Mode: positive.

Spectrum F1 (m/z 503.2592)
272.1302 100 C16H18NO3+
107.0500 29 C7H7O+
366.1730 25
138.0927 23 C8H12NO+
503.2596 15 precursor
154.0874 7 C8H12NO2+
397.2155 6
260.1298 6 C15H18NO3+
254.1193 5 C16H16NO2+
212.1081 4 C14H14NO+
200.1088 4
168.1031 3
120.0814 3
94.0658 3
179.0955 2
79.0549 2
Interpretation: Best ion formula, uncertain: C30H35N2O5+. Retention 287 s.

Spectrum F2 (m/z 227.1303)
123.0817 100 C8H11O+
169.0876 34 C9H13O3+ (C3H6O lost)
121.1027 32 C9H13+
109.0660 30 C7H9O+
149.0973 26 C10H13O+ (C2H6O3 lost)
167.0720 24 C9H11O3+ (C3H8O lost)
227.1297 21 precursor
99.0814 16 C6H11O+
191.1084 15 C12H15O2+ (2 H2O lost)
113.0607 15 C6H9O2+
107.0864 14 C8H11+
135.0819 13 C9H11O+ (C3H8O3 lost)
81.0706 13 C6H9+
111.0452 12 C6H7O2+
209.1194 11 C12H17O3+ (H2O lost)
57.0342 11 C3H5O+
163.1133 11 C11H15O+ (CH2O2 + H2O lost)
139.1131 10 C9H15O+ (C3H4O3 lost)
95.0499 10 C6H7O+
105.0710 10 C8H9+
67.0550 10 C5H7+
95.0868 8 C7H11+
145.1027 8 C11H13+ (CH6O4 lost)
97.0656 7 C6H9O+
167.1087 7 C10H15O2+ (C2H4O2 lost)
181.1238 7 C11H17O2+ (CH2O2 lost)
173.0981 6 C12H13O+ (3 H2O lost)
168.0862 6
Interpretation: C12H19O4+; most likely C12H18O4 as [M+H]+. No structure assigned. A better scan would help confirm this. Retention 288 s.

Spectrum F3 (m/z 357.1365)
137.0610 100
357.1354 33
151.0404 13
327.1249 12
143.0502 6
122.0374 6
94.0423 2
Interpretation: Losses from the precursor: CH2O to 327.1249. Candidate ion formulas, none certain: C20H22ClN2O2+, score 0.33; C20H21O6+, score 0.29; C17H25O6S+, score 0.08. Retention 283 s.

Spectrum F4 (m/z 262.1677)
127.0765 100 C7H11O2+
99.0814 76 C6H11O+
113.0607 37 C6H9O2+
57.0343 37 C3H5O+
185.1194 14 C10H17O3+ (C2H7NO2 lost)
227.1294 12 C12H19O4+ (H2O + NH3 lost)
109.0658 7 C7H9O+
111.0814 7 C7H11O+
99.0449 7 C5H7O2+
167.1076 6 C10H15O2+ (C2H9NO3 lost)
81.0705 6 C6H9+
209.1187 5 C12H17O3+ (2 H2O + NH3 lost)
169.0880 5 C9H13O3+ (C3H11NO2 lost)
125.0975 5 C8H13O+
166.8711 4
139.1134 4 C9H15O+
Interpretation: [M+NH4]+ of C12H20O5; a weak lead is 4-Oxododecanedioic acid, O=C(O)CCCCCCCC(=O)CCC(=O)O or something close to it. A better scan would help confirm this. Retention 288 s.
Possible structures for C12H20O5 [M+NH4]+ (probability): 4-Oxododecanedioic acid, O=C(O)CCCCCCCC(=O)CCC(=O)O (0.22); 6-Oxododecanedioic acid, O=C(O)CCCCCC(=O)CCCCC(=O)O (0.06); none of these (0.72)

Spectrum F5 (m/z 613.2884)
462.2710 100
126.0231 66 C2H8NO3S+
480.2819 55
498.2921 48 C23H48NO6S2+
337.2554 30
319.2446 21
516.3030 18 C26H46NO7S+ (H3NO3S lost)
209.1340 17
227.1456 17
208.0657 14 C7H14NO4S+
199.1501 12
159.1185 11 C12H15+
213.1654 11
107.0865 10 C8H11+
185.1344 10
105.0705 10 C8H9+
157.1026 10 C12H13+
119.0868 9 C9H11+
81.0706 9 C6H9+
145.1026 8 C11H13+
93.0707 8 C7H9+
227.1817 8
95.0864 7 C7H11+
171.1185 6
147.1180 6 C11H15+
183.1183 6
133.1024 6 C10H13+
109.1022 5 C8H13+
Interpretation: [M+NH4]+ of C26H45NO10S2; a weak lead is 3-Sulfocholyltaurine, CC(CCC(=O)NCCS(=O)(=O)O)C1CCC2C3C(O)CC4CC(OS(=O)(=O)O)CCC4(C)C3CC(O)C12C or something close to it. Likely class: Steroids and steroid derivatives. Retention 287 s.
Possible structures for C26H45NO10S2 [M+NH4]+ (probability): 3-Sulfocholyltaurine, CC(CCC(=O)NCCS(=O)(=O)O)C1CCC2C3C(O)CC4CC(OS(=O)(=O)O)CCC4(C)C3CC(O)C12C (0.26); CC(CCC(=O)NCCS(=O)(=O)O)C1CCC2C3C(OS(=O)(=O)O)CC4CC(O)CCC4(C)C3CC(O)C12C (0.16); none of these (0.58)

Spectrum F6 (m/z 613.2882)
462.2709 100
126.0231 67 C2H8NO3S+
480.2815 56
498.2929 47 C23H48NO6S2+
337.2551 40
516.3041 21
209.1342 20
208.0658 19 C7H14NO4S+
319.2447 19
227.1455 15
199.1496 15
159.1186 14
157.1021 10 C12H13+
105.0709 10 C8H9+
145.1022 9 C11H13+
185.1344 9
227.1811 9
133.1025 9 C10H13+
81.0705 8 C6H9+
93.0708 8 C7H9+
213.1656 8
107.0864 8 C8H11+
171.1184 8
211.1504 7
95.0863 7 C7H11+
183.1183 7
119.0866 7 C9H11+
79.0548 6 C6H7+
Interpretation: [M+NH4]+ of C26H45NO10S2; a weak lead is 3-Sulfocholyltaurine, CC(CCC(=O)NCCS(=O)(=O)O)C1CCC2C3C(O)CC4CC(OS(=O)(=O)O)CCC4(C)C3CC(O)C12C or something close to it. Retention 283 s.
Possible structures for C26H45NO10S2 [M+NH4]+ (probability): 3-Sulfocholyltaurine, CC(CCC(=O)NCCS(=O)(=O)O)C1CCC2C3C(O)CC4CC(OS(=O)(=O)O)CCC4(C)C3CC(O)C12C (0.26); CC(CCC(=O)NCCS(=O)(=O)O)C1CCC2C3C(OS(=O)(=O)O)CC4CC(O)CCC4(C)C3CC(O)C12C (0.16); none of these (0.58)

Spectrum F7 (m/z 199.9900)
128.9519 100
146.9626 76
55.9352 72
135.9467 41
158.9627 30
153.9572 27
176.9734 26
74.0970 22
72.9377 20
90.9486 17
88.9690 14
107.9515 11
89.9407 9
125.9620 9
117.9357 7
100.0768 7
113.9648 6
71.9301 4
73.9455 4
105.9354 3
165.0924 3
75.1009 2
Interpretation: Reads as inorganic or metal-containing ion. Retention 282 s.

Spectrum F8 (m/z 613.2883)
462.2713 100
126.0230 62 C2H8NO3S+
480.2820 51
498.2942 40 C23H48NO6S2+
337.2549 30
209.1339 23
516.3025 21 C26H46NO7S+ (H3NO3S lost)
319.2443 21
208.0645 16 C7H14NO4S+
119.0869 15 C9H11+
227.1458 15
159.1183 15 C12H15+
213.1663 14
227.1815 13
199.1497 11
185.1339 11
157.1026 10 C12H13+
211.1499 10
81.0704 9 C6H9+
145.1024 9 C11H13+
171.1187 8
107.0864 8 C8H11+
131.0867 8 C10H11+
79.0551 8 C6H7+
95.0864 8 C7H11+
183.1183 7
147.1183 7 C11H15+
143.0869 6 C11H11+
Interpretation: [M+NH4]+ of C26H45NO10S2; a weak lead is 3-Sulfocholyltaurine, CC(CCC(=O)NCCS(=O)(=O)O)C1CCC2C3C(O)CC4CC(OS(=O)(=O)O)CCC4(C)C3CC(O)C12C or something close to it. Likely class: Steroids and steroid derivatives. Retention 276 s.
Possible structures for C26H45NO10S2 [M+NH4]+ (probability): 3-Sulfocholyltaurine, CC(CCC(=O)NCCS(=O)(=O)O)C1CCC2C3C(O)CC4CC(OS(=O)(=O)O)CCC4(C)C3CC(O)C12C (0.26); CC(CCC(=O)NCCS(=O)(=O)O)C1CCC2C3C(OS(=O)(=O)O)CC4CC(O)CCC4(C)C3CC(O)C12C (0.16); none of these (0.58)

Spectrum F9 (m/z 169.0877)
109.0658 100 C7H9O+ (C2H4O2 lost)
81.0707 51 C6H9+ (C3H4O3 lost)
123.0818 48 C8H11O+ (CH2O2 lost)
111.0452 28 C6H7O2+ (C3H6O lost)
151.0403 13
127.0767 12 C7H11O2+ (C2H2O lost)
79.0550 12 C6H7+ (C3H6O3 lost)
169.0878 10 precursor
95.0864 8 C7H11+ (C2H2O3 lost)
141.1400 7
69.0342 7 C4H5O+
67.0548 6 C5H7+
117.9478 5
109.0293 5 C6H5O2+ (C3H8O lost)
85.0657 5 C5H9O+ (C4H4O2 lost)
109.1026 5
62.9560 5
111.0517 4
150.1255 4
61.0466 4
Interpretation: C9H13O3+; most likely C9H12O3 as [M+H]+. No structure assigned. A better scan would help confirm this. Retention 284 s.
Possible structures for C9H12O3 [M+H]+ (probability): 3-methyl-2-(3-oxobutyl)-2H-furan-5-one, CC(=O)CCC1OC(=O)C=C1C (0.36); 3,5-dimethyl-5-(2-oxopropyl)furan-2-one, CC(=O)CC1(C)C=C(C)C(=O)O1 (0.09); CC(=O)CCC1=C(C)COC1=O (in silico) (0.05); none of these (0.50)

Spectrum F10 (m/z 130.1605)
130.1602 100 precursor
88.1129 56 C5H14N+ (C3H6 lost)
87.0048 19
74.0243 11
57.0707 10 C4H9+ (C4H11N lost)
74.0971 8 C4H12N+ (C4H8 lost)
84.0814 5
84.0450 3
113.9647 3
85.0656 2
60.0450 2
77.9995 2
89.9409 2
71.9302 2
80.9007 2
93.8621 1
97.0375 1
88.0757 1
Interpretation: Ion formula C8H20N+; adduct and structure open. A better scan would help confirm this. Retention 281 s.

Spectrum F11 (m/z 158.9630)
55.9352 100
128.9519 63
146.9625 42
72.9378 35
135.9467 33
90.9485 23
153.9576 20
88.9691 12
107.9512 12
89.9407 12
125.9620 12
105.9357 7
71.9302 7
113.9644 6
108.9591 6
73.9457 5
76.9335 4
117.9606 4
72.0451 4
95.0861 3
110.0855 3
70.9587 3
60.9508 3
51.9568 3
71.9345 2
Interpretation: Reads as inorganic or metal-containing ion. Retention 277 s.

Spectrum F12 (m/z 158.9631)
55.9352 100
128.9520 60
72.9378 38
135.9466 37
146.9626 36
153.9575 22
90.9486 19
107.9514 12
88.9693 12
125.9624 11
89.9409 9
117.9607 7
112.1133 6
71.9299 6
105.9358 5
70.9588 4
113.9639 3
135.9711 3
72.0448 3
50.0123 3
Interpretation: Reads as inorganic or metal-containing ion. Retention 285 s.

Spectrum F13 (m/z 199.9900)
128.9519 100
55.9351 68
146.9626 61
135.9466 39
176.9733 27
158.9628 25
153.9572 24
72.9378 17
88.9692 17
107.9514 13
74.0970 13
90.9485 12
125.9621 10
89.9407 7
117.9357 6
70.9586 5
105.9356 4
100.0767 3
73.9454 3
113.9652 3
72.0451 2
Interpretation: Reads as inorganic or metal-containing ion. Retention 278 s.

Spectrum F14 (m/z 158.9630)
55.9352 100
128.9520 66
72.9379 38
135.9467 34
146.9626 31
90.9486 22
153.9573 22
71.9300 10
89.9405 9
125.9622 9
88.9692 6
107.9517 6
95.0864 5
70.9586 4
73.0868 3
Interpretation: Reads as inorganic or metal-containing ion. Retention 281 s.

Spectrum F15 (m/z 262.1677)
127.0765 100 C7H11O2+
99.0813 96 C6H11O+
113.0607 50 C6H9O2+
57.0343 34 C3H5O+
185.1182 21 C10H17O3+ (C2H7NO2 lost)
227.1296 20 C12H19O4+ (H2O + NH3 lost)
209.1189 10 C12H17O3+ (2 H2O + NH3 lost)
109.0657 9 C7H9O+
167.1080 9 C10H15O2+ (C2H9NO3 lost)
79.0549 9 C6H7+
181.1238 9 C11H17O2+ (CH7NO3 lost)
81.0705 9 C6H9+
163.1129 7 C11H15O+ (CH9NO4 lost)
111.0815 7 C7H11O+
107.0867 7 C8H11+
97.0656 6 C6H9O+
71.0496 6 C4H7O+
245.1402 6 C12H21O5+ (NH3 lost)
139.1125 6 C9H15O+
121.1017 6 C9H13+
125.0972 5 C8H13O+
187.0972 5 C9H15O4+ (C3H9NO lost)
99.0449 4 C5H7O2+
109.8531 4
252.7209 4
Interpretation: C12H24NO5+; most likely C12H20O5 as [M+NH4]+. No structure assigned. A better scan would help confirm this. Retention 284 s.

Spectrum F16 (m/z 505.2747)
168.1034 100 C9H14NO2+
107.0501 83 C7H7O+
505.2740 71 precursor
399.2309 68
108.0817 55 C7H10N+
274.1459 48 C16H20NO3+
275.1779 28
214.1243 27 C14H16NO+
150.0927 25 C9H12NO+
293.1887 23
272.1303 19 C16H18NO3+
233.1677 10 C14H21N2O+
273.1341 10
83.0863 9 C6H11+
126.0930 9 C7H12NO+
180.1036 8 C10H14NO2+
79.0548 7 C6H7+
167.0955 4
380.1871 4 C23H26NO4+
166.0875 4
339.2084 4
256.1342 4
200.1078 3
94.0657 3
55.0550 3
138.0924 3
255.1223 2
367.1757 2
Interpretation: Best ion formula, uncertain: C30H37N2O5+. Retention 287 s.

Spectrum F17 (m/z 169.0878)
109.0659 100 C7H9O+ (C2H4O2 lost)
81.0706 59 C6H9+ (C3H4O3 lost)
123.0816 47 C8H11O+ (CH2O2 lost)
111.0452 23 C6H7O2+ (C3H6O lost)
79.0548 18 C6H7+ (C3H6O3 lost)
67.0549 12 C5H7+
169.0881 9 precursor
127.0770 8 C7H11O2+ (C2H2O lost)
95.0864 7 C7H11+ (C2H2O3 lost)
141.1399 5
69.0342 5 C4H5O+
83.0499 5 C5H7O+ (C4H6O2 lost)
151.0772 5 C9H11O2+ (H2O lost)
109.0292 5 C6H5O2+ (C3H8O lost)
66.8935 4
91.0157 4
56.9249 3
Interpretation: C9H13O3+; most likely C9H12O3 as [M+H]+. No structure assigned. A better scan would help confirm this. Retention 287 s.
Possible structures for C9H12O3 [M+H]+ (probability): 3-methyl-2-(3-oxobutyl)-2H-furan-5-one, CC(=O)CCC1OC(=O)C=C1C (0.24); 3,5-dimethyl-5-(2-oxopropyl)furan-2-one, CC(=O)CC1(C)C=C(C)C(=O)O1 (0.13); CC(=O)CCC1=C(C)COC1=O (in silico) (0.04); none of these (0.59)

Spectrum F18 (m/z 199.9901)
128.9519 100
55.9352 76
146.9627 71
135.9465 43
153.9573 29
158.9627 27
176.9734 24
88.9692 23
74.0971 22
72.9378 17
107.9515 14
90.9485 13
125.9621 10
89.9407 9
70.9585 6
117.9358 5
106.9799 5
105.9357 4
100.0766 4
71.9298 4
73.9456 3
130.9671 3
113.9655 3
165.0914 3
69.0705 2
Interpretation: Reads as inorganic or metal-containing ion. Retention 275 s.

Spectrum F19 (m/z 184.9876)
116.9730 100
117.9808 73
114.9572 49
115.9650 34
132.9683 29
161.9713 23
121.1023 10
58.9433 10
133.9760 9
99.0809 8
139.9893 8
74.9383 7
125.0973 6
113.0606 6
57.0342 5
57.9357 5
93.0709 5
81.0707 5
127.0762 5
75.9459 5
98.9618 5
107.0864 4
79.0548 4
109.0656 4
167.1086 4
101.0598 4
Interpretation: Reads as inorganic or metal-containing ion. Retention 284 s.

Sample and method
Source: Mus musculus
MS platform: Q Exactive
Study: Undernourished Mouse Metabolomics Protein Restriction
